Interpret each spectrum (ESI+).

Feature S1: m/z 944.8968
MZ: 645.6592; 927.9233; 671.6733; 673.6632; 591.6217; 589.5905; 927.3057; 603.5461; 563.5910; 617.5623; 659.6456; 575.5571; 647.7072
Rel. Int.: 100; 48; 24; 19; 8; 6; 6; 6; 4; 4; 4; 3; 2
Best ion formula, uncertain: C61H118NO5+. This scan alone may not settle the call. Observed at 73.5 min.

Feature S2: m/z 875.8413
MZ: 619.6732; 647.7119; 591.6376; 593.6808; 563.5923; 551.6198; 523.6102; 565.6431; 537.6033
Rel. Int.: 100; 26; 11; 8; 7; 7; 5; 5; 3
ann: C43H87O+; -; -; -; -; -; -; -; -
Best ion formula, uncertain: C57H111O5+. Observed at 73.6 min.

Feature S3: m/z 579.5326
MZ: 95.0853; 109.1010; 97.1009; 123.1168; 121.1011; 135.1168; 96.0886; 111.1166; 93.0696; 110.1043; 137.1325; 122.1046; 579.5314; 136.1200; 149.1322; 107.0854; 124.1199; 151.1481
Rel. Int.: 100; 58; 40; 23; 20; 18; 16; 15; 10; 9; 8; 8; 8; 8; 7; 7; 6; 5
ann: C7H11+; C8H13+; C7H13+; C9H15+; C9H13+; C10H15+; -; C8H15+; C7H9+; -; C10H17+; -; C37H71O4+ precursor; -; C11H17+; C8H11+; -; C11H19+
Best ion formula, uncertain: C37H71O4+. Observed at 73.1 min.

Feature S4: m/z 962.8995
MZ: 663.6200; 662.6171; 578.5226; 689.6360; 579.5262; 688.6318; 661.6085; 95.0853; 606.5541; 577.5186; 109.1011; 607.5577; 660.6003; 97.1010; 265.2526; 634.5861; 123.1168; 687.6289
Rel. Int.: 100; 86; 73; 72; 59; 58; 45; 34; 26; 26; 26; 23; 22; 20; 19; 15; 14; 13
Best ion formula, uncertain: C61H118NO6+. What was isolated is the M+2 isotope of that ion. Observed at 73.1 min.

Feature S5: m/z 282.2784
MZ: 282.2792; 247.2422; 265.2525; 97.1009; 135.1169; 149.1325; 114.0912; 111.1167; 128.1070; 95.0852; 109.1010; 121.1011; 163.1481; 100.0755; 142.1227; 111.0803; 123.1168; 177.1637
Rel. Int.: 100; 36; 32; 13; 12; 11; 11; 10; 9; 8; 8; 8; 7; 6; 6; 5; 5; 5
ann: C18H36NO+ precursor; C18H31+ loss of H2O + NH3; C18H33O+ loss of NH3; C7H13+ loss of C11H23NO; C10H15+ loss of C8H21NO; C11H17+ loss of C7H19NO; C6H12NO+ loss of C12H24; C8H15+ loss of C10H21NO; C7H14NO+ loss of C11H22; C7H11+ loss of C11H25NO; C8H13+ loss of C10H23NO; C9H13+ loss of C9H23NO; -; C5H10NO+ loss of C13H26; C8H16NO+ loss of C10H20; C7H11O+ loss of C11H25N; C9H15+ loss of C9H21NO; -
A weak lead: FA 18:1 amide, C18H35NO, [M+H]+. Confidence 0.61. Observed at 73.2 min.

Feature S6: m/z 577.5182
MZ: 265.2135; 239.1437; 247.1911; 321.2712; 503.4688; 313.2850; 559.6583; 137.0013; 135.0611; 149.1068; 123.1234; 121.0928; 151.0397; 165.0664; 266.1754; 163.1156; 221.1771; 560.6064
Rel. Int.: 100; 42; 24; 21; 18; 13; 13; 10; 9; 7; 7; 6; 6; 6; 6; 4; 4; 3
Best ion formula, uncertain: C37H69O4+. This scan alone may not settle the call. Much of the strong signal is not assigned to this ion. Observed at 73.6 min.

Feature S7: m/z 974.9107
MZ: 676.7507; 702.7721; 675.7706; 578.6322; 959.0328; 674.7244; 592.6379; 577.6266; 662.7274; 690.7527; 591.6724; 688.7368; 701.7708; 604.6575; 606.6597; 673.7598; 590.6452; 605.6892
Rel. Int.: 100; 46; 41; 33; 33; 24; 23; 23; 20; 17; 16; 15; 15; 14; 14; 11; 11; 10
Best ion formula, uncertain: C62H120NO6+. Observed at 73.4 min.

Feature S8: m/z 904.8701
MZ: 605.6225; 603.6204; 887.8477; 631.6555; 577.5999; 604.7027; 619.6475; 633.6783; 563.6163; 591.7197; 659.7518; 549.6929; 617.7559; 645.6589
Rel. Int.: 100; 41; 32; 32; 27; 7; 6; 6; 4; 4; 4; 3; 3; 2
Best ion formula, uncertain: C58H114NO5+. This scan alone may not settle the call. Observed at 73.3 min.

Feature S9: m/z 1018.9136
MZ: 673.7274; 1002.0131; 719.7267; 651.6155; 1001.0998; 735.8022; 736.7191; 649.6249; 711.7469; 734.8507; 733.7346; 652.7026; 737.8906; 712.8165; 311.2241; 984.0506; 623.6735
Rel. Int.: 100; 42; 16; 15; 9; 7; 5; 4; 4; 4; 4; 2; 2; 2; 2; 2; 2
Best ion formula, uncertain: C67H120NO5+. This scan alone may not settle the call. Observed at 73.3 min.

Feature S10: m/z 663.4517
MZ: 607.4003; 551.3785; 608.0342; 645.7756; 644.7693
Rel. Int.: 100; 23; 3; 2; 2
Composition C42H64O4P+; not identified further. This scan alone may not settle the call. Observed at 73.4 min.

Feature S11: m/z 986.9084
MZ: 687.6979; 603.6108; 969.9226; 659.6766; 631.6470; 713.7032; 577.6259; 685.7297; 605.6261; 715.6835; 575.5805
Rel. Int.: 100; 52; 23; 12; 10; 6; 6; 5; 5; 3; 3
Best ion formula, uncertain: C63H120NO6+. Observed at 73.1 min.

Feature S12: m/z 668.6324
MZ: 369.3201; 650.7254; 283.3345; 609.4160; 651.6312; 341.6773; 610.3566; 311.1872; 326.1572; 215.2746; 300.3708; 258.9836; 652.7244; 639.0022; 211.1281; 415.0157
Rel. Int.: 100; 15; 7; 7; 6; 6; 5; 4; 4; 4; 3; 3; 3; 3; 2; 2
Best ion formula, uncertain: C45H82NO2+. Much of the strong signal is not assigned to this ion. Observed at 73.2 min.

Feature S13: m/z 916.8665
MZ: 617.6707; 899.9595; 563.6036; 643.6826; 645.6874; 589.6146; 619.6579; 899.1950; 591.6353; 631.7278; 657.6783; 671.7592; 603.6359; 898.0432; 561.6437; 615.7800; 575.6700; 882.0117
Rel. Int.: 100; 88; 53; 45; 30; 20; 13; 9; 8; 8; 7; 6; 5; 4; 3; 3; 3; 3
Best ion formula, uncertain: C59H114NO5+. This scan alone may not settle the call. Observed at 73.0 min.

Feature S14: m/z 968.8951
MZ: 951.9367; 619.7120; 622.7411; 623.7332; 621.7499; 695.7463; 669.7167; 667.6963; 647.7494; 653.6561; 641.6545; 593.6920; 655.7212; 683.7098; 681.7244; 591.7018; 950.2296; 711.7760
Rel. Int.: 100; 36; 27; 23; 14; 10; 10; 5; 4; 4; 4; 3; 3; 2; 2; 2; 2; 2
Best ion formula, uncertain: C63H118NO5+. This scan alone may not settle the call. Observed at 73.3 min.

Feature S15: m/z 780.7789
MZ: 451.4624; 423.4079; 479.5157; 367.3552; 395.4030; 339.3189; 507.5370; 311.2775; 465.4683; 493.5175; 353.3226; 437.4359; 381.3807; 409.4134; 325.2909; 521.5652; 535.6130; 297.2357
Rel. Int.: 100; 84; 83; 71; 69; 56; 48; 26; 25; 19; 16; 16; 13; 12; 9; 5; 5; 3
Best ion formula, uncertain: C50H102NO4+. This scan alone may not settle the call. Observed at 73.1 min.

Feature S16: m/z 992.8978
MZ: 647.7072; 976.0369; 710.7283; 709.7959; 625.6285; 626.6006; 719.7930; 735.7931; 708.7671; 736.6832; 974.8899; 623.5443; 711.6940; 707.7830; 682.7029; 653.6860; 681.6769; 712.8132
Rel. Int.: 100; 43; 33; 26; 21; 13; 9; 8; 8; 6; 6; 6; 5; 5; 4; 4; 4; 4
ann: C45H91O+; -; C50H94O+•; -; C44H81O+; C43H78O2+•; -; C50H103O2+; -; C46H90NO5+; C65H116NO4+ loss of H2O; -; -; -; -; -; -; -
Best ion formula, uncertain: C65H118NO5+. Confidence 0.55. Observed at 73.2 min.

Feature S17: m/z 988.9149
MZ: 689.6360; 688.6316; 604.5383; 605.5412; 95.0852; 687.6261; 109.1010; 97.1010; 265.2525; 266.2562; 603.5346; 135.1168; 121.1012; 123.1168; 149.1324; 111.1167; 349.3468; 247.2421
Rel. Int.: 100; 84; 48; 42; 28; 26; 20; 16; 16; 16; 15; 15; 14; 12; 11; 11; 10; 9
Best ion formula, uncertain: C63H120NO6+. What was isolated is the M+2 isotope of that ion. Observed at 73.1 min.

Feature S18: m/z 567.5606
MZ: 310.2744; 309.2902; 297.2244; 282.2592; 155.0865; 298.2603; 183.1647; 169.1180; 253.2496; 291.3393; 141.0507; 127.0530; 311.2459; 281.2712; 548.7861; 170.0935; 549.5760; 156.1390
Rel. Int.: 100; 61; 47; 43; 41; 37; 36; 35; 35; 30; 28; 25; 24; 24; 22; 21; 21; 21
Best ion formula, uncertain: C39H71N2+. This scan alone may not settle the call. Observed at 73.0 min.

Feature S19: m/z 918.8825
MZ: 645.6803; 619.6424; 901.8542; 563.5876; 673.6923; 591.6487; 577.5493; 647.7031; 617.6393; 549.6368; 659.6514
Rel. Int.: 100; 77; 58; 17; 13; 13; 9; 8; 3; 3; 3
ann: -; -; C59H113O5+ loss of NH3; -; -; -; -; -; -; -; -
Best ion formula, uncertain: C59H116NO5+. Confidence 0.74. Observed at 73.5 min.

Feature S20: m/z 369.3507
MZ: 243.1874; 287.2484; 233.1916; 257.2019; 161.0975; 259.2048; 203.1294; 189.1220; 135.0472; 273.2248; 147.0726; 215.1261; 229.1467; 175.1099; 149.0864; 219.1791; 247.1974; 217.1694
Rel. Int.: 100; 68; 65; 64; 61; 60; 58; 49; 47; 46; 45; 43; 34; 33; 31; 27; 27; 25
Composition C27H45+; not identified further. This scan alone may not settle the call. Much of the strong signal is not assigned to this ion. Observed at 73.2 min.

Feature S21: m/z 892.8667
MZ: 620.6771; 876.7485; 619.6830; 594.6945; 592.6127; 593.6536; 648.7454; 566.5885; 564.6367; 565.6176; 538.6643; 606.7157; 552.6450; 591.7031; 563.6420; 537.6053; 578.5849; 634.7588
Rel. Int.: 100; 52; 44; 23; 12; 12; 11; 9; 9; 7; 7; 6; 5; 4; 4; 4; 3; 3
Best ion formula, uncertain: C57H114NO5+. This scan alone may not settle the call. Observed at 73.5 min.

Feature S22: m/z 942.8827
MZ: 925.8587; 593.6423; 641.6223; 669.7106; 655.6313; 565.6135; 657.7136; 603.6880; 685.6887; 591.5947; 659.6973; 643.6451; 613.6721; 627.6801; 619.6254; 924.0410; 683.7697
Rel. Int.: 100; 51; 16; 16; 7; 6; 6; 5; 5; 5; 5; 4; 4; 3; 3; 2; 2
ann: C61H113O5+ loss of NH3; -; C44H81O2+; -; -; -; -; -; -; -; -; -; -; -; -; -; -
Best ion formula, uncertain: C61H116NO5+. Observed at 73.3 min.

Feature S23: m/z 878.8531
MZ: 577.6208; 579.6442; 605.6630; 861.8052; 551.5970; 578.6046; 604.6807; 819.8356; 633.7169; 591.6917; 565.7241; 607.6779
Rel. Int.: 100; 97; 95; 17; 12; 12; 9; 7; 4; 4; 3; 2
Best ion formula, uncertain: C56H112NO5+. This scan alone may not settle the call. Observed at 73.2 min.

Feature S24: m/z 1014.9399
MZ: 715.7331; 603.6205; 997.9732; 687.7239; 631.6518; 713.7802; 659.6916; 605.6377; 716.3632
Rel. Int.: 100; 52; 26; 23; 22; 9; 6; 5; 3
ann: C49H95O2+; -; -; -; -; -; -; -; -
Composition C65H124NO6+; not identified further. Class: Glycerolipids. This scan alone may not settle the call. Confidence 0.98. Observed at 73.6 min.

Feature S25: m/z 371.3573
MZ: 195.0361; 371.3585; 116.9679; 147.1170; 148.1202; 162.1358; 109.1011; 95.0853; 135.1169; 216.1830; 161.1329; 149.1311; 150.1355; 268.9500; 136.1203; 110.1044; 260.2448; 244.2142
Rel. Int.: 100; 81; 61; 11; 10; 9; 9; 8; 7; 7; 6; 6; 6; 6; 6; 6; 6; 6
By mass alone: 161.1329 C12H17+, 147.1170 C11H15+, 135.1169 C10H15+, 109.1011 C8H13+, 95.0853 C7H11+. Observed at 73.4 min.

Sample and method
Organism or sample type: Homo sapiens
MS platform: LTQ Orbitrap Velos
Treatment: mock infection
Material: Calu-3 2B4 cells
Method: lipidomics, positive mode
Time: 24 hours
Project: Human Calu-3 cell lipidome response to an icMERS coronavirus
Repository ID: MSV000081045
